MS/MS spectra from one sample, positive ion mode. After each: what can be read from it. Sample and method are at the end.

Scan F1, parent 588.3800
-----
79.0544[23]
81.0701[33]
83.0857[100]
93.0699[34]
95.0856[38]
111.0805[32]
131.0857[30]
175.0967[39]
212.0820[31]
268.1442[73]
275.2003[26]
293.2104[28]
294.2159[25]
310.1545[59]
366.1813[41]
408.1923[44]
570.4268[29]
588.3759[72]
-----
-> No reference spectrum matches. Candidate ion formulas, none certain: C36H50N3O4+, score 0.20. Small ions: 131.0857 C10H11+, 111.0805 C7H11O+, 95.0856 C7H11+, 93.0699 C7H9+, 83.0857 C6H11+, 81.0701 C6H9+, 79.0544 C6H7+. It comes off at 13.9 min.

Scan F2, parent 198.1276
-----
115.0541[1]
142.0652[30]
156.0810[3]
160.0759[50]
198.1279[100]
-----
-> The ion is C14H16N+. It comes off at 13.9 min.

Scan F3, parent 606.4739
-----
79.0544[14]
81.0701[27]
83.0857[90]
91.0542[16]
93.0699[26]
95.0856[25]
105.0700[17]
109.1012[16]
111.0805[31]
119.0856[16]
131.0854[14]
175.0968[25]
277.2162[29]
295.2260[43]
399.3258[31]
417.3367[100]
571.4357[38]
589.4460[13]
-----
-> Tentative composition C36H64NO6+. Estimated probability 0.80. It comes off at 14.1 min.
Peak assignments: m/z 589.4460 C36H61O6+ (NH3 lost); m/z 571.4357 C36H59O5+ (H2O + NH3 lost); m/z 417.3367 C27H45O3+; m/z 399.3258 C27H43O2+; m/z 295.2260 C18H31O3+; m/z 277.2162 C18H29O2+; m/z 175.0968 C8H15O4+; m/z 131.0854 C10H11+; m/z 119.0856 C9H11+; m/z 111.0805 C7H11O+; m/z 109.1012 C8H13+; m/z 105.0700 C8H9+; m/z 95.0856 C7H11+; m/z 93.0699 C7H9+; m/z 91.0542 C7H7+; m/z 83.0857 C6H11+; m/z 81.0701 C6H9+; m/z 79.0544 C6H7+

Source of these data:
Organism: Ampelomyces
Mass spectrometer: Q Exactive
Preparation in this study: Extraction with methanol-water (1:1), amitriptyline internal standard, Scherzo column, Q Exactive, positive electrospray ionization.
Time: 24 h
Extract: methanol-water (1:1)
Method: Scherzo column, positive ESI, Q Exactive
Material: fungal Mycelia
Dataset: Tomato Endophyte Positive Mode
